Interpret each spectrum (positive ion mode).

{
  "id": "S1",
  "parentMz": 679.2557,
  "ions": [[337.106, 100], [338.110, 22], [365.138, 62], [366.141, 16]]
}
Tentative composition C38H40NaO10+. Another ion of the same compound would help confirm this. RT = 6.6 min

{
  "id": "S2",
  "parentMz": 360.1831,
  "ions": [[105.034, 90, "C7H5O+"], [106.038, 8], [163.076, 100, "C10H11O2+"], [164.078, 7], [179.003, 5], [197.012, 9], [215.024, 11]]
}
Tentatively Di(propylene glycol) dibenzoate, CC(COCC(C)OC(=O)c1ccccc1)OC(=O)c1ccccc1 (C20H22O5, [M+NH4]+). Likely class: Benzene and substituted derivatives. RT = 6.6 min.
Candidates for C20H22O5 [M+NH4]+, with the chance of each: Di(propylene glycol) dibenzoate, CC(COCC(C)OC(=O)c1ccccc1)OC(=O)c1ccccc1 (62%); 2-(2-benzoyloxypropoxy)propyl benzoate, CC(COC(=O)c1ccccc1)OCC(C)OC(=O)c1ccccc1 (14%); 2-(1-benzoyloxypropan-2-yloxy)propyl benzoate, CC(COC(=O)c1ccccc1)OC(C)COC(=O)c1ccccc1 (6%); 3-(3-benzoyloxypropoxy)propyl benzoate, O=C(OCCCOCCCOC(=O)c1ccccc1)c1ccccc1 (4%); none of these (14%)

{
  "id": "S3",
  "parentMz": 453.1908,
  "ions": [[105.035, 7, "C7H5O+"], [111.047, 2], [149.055, 2], [155.071, 6, "C8H11O3+"], [157.085, 2], [163.080, 2], [163.136, 2], [285.092, 2, "C11H18NaO7+"], [317.202, 2], [331.152, 11], [332.157, 2], [453.191, 100, "C24H30NaO7+ (precursor)"]]
}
Tentative composition C24H30NaO7+. This scan alone may not settle the call. RT = 6.7 min.
Candidates for C24H30O7 [M+Na]+, with the chance of each: CC(COCCOCCOCC(C)OC(=O)c1ccccc1)OC(=O)c1ccccc1 (16%); none of these (84%)

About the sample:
Organism or sample type: Homo sapiens
MS platform: maXis
Preparation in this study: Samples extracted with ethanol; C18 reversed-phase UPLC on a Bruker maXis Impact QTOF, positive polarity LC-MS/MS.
Run details: clinical group: healthy late preterm infant; material: skin swab; method: C18 RP-UPLC maXis Impact positive mode
Tags: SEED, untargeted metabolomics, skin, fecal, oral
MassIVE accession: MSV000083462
